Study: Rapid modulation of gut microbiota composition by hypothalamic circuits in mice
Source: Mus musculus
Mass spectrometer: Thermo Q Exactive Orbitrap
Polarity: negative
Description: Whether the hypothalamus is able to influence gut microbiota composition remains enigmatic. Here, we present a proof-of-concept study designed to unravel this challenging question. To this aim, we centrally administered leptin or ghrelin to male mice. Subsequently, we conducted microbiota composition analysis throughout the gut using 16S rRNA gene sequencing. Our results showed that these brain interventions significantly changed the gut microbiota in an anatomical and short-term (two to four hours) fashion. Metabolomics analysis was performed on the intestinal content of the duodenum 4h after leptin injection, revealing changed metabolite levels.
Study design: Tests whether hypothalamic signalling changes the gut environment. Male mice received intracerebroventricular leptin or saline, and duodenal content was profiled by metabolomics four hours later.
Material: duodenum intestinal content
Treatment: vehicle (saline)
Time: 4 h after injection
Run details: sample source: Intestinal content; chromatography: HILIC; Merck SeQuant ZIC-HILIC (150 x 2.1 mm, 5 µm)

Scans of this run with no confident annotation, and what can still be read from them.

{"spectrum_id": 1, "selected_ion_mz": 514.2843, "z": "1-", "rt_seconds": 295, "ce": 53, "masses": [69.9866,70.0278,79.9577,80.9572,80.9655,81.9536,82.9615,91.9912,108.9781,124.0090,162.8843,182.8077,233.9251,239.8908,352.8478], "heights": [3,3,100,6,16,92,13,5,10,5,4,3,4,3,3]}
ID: [M-H]- of C26H45NO7S; probably Taurocholic acid, CC(CCC(=O)NCCS(=O)(=O)O)C1CCC2C3C(O)CC4CC(O)CCC4(C)C3CC(O)C12C or a near isomer. Likely class: Steroids and steroid derivatives. Confidence 0.75.
Annotated peaks: 108.9781 CHO6- | 80.9655 HO3S-
Ranked candidates for C26H45NO7S [M-H]-: taurohyocholic acid, CC(CCC(=O)NCCS(=O)(=O)O)C1CCC2C3C(O)C(O)C4CC(O)CCC4(C)C3CCC12C: 0.07 | Taurocholic acid, CC(CCC(=O)NCCS(=O)(=O)O)C1CCC2C3C(O)CC4CC(O)CCC4(C)C3CC(O)C12C: 0.06 | CC(CCC(=O)NCCS(=O)(=O)O)C1CCC2C3(O)CCC4CC(O)CCC4(C)C3CC(O)C12C: 0.04 | other: 0.83

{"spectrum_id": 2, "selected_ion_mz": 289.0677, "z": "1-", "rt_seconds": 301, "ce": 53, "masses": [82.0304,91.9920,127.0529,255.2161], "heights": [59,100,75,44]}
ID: Ion formula probably C10H13N2O8-. Some main peaks are unassigned, so the spectrum may be mixed.

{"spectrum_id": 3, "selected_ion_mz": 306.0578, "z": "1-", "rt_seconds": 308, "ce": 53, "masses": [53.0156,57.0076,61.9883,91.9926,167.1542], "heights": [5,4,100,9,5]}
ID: Tentative formulas, best first: C9H12N3O9- (52% of fragment height).
